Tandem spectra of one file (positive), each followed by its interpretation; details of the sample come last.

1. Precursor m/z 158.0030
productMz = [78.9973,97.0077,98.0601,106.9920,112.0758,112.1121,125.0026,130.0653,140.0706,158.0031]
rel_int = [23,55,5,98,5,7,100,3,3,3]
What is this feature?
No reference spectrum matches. No formula scored well. Elutes at 78 s.

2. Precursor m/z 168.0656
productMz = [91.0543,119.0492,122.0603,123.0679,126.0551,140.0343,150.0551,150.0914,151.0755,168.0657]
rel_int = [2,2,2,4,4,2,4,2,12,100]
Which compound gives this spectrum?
The ion is C8H10NO3+. Confidence 1.00. Elutes at 73 s.
Peak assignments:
- 91.0543 = C7H7+ loss of CH3NO3
- 122.0603 = C7H8NO+ loss of CH2O2
- 123.0679 = C7H9NO+•
- 126.0551 = C6H8NO2+ loss of C2H2O
- 140.0343 = C6H6NO3+ loss of C2H4
- 150.0551 = C8H8NO2+ loss of H2O
- 168.0657 = precursor

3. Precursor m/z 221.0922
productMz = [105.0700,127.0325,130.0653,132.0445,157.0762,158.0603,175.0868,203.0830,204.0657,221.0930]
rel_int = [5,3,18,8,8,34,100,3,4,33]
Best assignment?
Tentatively Oxindolylalanine, NC(CC1C(=O)Nc2ccccc21)C(=O)O (C11H12N2O3, [M+H]+). Likely class: Indoles and derivatives. Confidence 0.64. Elutes at 82 s.
Structure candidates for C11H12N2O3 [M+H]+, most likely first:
- Oxindolylalanine, NC(CC1C(=O)Nc2ccccc21)C(=O)O (64%)
- O=C(O)C1CC2c3ccccc3NOC2N1 (4%)
- 2-(3-amino-2-oxo-3,4-dihydro-1H-quinolin-4-yl)acetic acid, NC1C(=O)Nc2ccccc2C1CC(=O)O (4%)
- O=C(O)C1CC2(O)c3ccccc3NC2N1 (3%)
- something else (25%)
Peak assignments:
- 105.0700 = C8H9+
- 130.0653 = C9H8N+ loss of C2H5NO3
- 132.0445 = C8H6NO+ loss of C3H7NO2
- 157.0762 = C10H9N2+ loss of CH2O2 + H2O
- 158.0603 = C10H8NO+ loss of CH5NO2
- 175.0868 = C10H11N2O+ loss of CH2O2
- 221.0930 = precursor

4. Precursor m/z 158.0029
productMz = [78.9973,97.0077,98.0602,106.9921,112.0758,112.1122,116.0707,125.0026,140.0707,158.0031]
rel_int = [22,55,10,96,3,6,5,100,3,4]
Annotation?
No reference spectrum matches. No formula scored well. Elutes at 71 s.

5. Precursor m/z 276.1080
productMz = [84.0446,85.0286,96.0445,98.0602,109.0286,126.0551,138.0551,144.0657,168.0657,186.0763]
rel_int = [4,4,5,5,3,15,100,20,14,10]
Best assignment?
[M+H-H2O]+ of C11H19NO8, probably N-Acetylmuramic Acid, CC(=O)NC1C(O)OC(CO)C(O)C1OC(C)C(=O)O. Likely class: Organooxygen compounds. Confidence 0.77. Elutes at 77 s.
Structure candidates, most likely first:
- N-Acetylmuramic Acid, CC(=O)NC1C(O)OC(CO)C(O)C1OC(C)C(=O)O as [M+H-H2O]+ (77%)
- CC(O)=NC1C2OCC(O2)C(O)C1OC(C)C(=O)O as [M+H]+ (13%)
- something else (10%)
Peak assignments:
- 96.0445 = C5H6NO+
- 98.0602 = C5H8NO+
- 126.0551 = C6H8NO2+
- 138.0551 = C7H8NO2+
- 144.0657 = C6H10NO3+
- 168.0657 = C8H10NO3+
- 186.0763 = C8H12NO4+ loss of C3H6O3

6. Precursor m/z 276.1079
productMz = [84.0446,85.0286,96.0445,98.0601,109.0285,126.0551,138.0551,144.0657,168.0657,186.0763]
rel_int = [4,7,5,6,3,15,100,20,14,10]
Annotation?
[M+H-H2O]+ of C11H19NO8, probably N-Acetylmuramic Acid, CC(=O)NC1C(O)OC(CO)C(O)C1OC(C)C(=O)O. Likely class: Organooxygen compounds. Confidence 0.77. Elutes at 71 s.
Structure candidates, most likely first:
- N-Acetylmuramic Acid, CC(=O)NC1C(O)OC(CO)C(O)C1OC(C)C(=O)O as [M+H-H2O]+ (77%)
- CC(O)=NC1C2OCC(O2)C(O)C1OC(C)C(=O)O as [M+H]+ (13%)
- something else (10%)
Peak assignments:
- 85.0286 = C4H5O2+
- 96.0445 = C5H6NO+
- 98.0601 = C5H8NO+
- 126.0551 = C6H8NO2+
- 138.0551 = C7H8NO2+
- 144.0657 = C6H10NO3+
- 168.0657 = C8H10NO3+
- 186.0763 = C8H12NO4+ loss of C3H6O3

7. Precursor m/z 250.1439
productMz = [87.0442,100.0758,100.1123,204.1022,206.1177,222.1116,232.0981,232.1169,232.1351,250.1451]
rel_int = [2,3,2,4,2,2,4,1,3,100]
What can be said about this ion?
The ion is C14H20NO3+. Confidence 0.91. Elutes at 72 s.
Peak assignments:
- 87.0442 = C4H7O2+
- 100.0758 = C5H10NO+
- 100.1123 = C6H14N+
- 204.1022 = C12H14NO2+ loss of C2H6O
- 206.1177 = C12H16NO2+ loss of C2H4O
- 222.1116 = C12H16NO3+ loss of C2H4
- 250.1451 = precursor

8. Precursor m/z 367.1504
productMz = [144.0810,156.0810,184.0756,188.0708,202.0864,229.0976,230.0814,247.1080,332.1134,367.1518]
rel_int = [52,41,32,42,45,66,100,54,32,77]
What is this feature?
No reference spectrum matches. Tentative formulas, best first: C17H23N2O7+ (score 0.82, explains 84%). The first would be C17H22N2O7 as [M+H]+. If C17H23N2O7+: fragments: 332.1134 C17H18NO6+, 247.1080 C13H15N2O3+, 230.0814 C13H12NO3+, 229.0976 C13H13N2O2+, 202.0864 C12H12NO2+, 188.0708 C11H10NO2+, 184.0756 C12H10NO+, 156.0810 C11H10N+, 144.0810 C10H10N+. Neutral losses: H2O + NH3 to 332.1134. Elutes at 68 s.

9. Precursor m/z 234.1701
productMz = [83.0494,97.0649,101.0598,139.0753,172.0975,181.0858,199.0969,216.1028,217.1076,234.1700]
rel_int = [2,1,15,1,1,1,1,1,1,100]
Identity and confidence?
Best ion formula, uncertain: C11H24NO4+. Confidence 0.81. Elutes at 80 s.
Peak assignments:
- 83.0494 = C5H7O+
- 97.0649 = C6H9O+
- 101.0598 = C5H9O2+
- 139.0753 = C8H11O2+ loss of C3H13NO2
- 172.0975 = C8H14NO3+ loss of C3H10O
- 234.1700 = precursor

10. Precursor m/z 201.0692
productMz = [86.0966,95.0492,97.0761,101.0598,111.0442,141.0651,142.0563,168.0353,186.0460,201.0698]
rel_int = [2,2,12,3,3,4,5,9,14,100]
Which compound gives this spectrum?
Best ion formula, uncertain: C8H13N2O2S+. Confidence 0.75. Elutes at 69 s.
Peak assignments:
- 86.0966 = C5H12N+
- 95.0492 = C6H7O+
- 97.0761 = C5H9N2+
- 101.0598 = C5H9O2+
- 111.0442 = C6H7O2+ loss of C2H6N2S
- 141.0651 = C6H9N2O2+ loss of C2H4S
- 168.0353 = C7H8N2OS+•
- 186.0460 = C7H10N2O2S+•
- 201.0698 = precursor

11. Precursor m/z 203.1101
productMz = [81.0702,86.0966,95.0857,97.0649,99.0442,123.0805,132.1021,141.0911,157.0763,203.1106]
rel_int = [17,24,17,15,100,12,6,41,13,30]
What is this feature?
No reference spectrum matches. No formula scored well. Fragments with one fitting formula: 141.0911 C8H13O2+, 99.0442 C5H7O2+, 97.0649 C6H9O+, 95.0857 C7H11+, 81.0702 C6H9+. Elutes at 70 s.

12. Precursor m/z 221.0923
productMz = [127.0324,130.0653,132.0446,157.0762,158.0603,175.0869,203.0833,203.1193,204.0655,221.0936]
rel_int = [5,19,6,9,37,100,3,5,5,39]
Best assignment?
Tentatively Oxindolylalanine, NC(CC1C(=O)Nc2ccccc21)C(=O)O (C11H12N2O3, [M+H]+). Confidence 0.63. Elutes at 76 s.
Structure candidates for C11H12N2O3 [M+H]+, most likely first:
- Oxindolylalanine, NC(CC1C(=O)Nc2ccccc21)C(=O)O (63%)
- O=C(O)C1CC2c3ccccc3NOC2N1 (4%)
- 2-(3-amino-2-oxo-3,4-dihydro-1H-quinolin-4-yl)acetic acid, NC1C(=O)Nc2ccccc2C1CC(=O)O (4%)
- O=C(O)C1CC2(O)c3ccccc3NC2N1 (3%)
- something else (26%)
Peak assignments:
- 130.0653 = C9H8N+ loss of C2H5NO3
- 132.0446 = C8H6NO+ loss of C3H7NO2
- 157.0762 = C10H9N2+ loss of CH2O2 + H2O
- 158.0603 = C10H8NO+ loss of CH5NO2
- 175.0869 = C10H11N2O+ loss of CH2O2
- 204.0655 = C11H10NO3+ loss of NH3
- 221.0936 = precursor

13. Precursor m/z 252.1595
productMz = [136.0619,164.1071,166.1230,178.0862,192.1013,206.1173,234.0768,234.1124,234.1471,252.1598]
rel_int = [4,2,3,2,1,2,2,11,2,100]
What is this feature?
Best ion formula, uncertain: C14H22NO3+. Elutes at 81 s.

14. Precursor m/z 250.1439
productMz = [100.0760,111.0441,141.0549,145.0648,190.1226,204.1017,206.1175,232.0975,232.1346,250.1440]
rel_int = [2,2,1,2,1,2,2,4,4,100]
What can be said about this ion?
The ion is C14H20NO3+. Confidence 0.99. Elutes at 83 s.
Peak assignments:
- 100.0760 = C5H10NO+
- 111.0441 = C6H7O2+
- 141.0549 = C7H9O3+
- 145.0648 = C10H9O+
- 190.1226 = C12H16NO+ loss of C2H4O2
- 204.1017 = C12H14NO2+ loss of C2H6O
- 206.1175 = C12H16NO2+ loss of C2H4O
- 250.1440 = precursor

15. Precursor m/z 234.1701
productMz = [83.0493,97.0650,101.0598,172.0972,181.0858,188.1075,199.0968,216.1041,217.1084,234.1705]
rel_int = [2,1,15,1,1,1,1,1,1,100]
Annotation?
Best ion formula, uncertain: C11H24NO4+. Confidence 0.81. Elutes at 74 s.
Peak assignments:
- 83.0493 = C5H7O+
- 97.0650 = C6H9O+
- 101.0598 = C5H9O2+
- 172.0972 = C8H14NO3+ loss of C3H10O
- 234.1705 = precursor

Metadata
Source given for the study: environmental samples
Instrument: Q Exactive
Study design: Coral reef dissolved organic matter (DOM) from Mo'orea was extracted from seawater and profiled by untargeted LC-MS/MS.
Method: Q Exactive LC-MS/MS, PPL extract
Setting: coral reef, Mo'orea
Material: seawater DOM (PPL extract)
Data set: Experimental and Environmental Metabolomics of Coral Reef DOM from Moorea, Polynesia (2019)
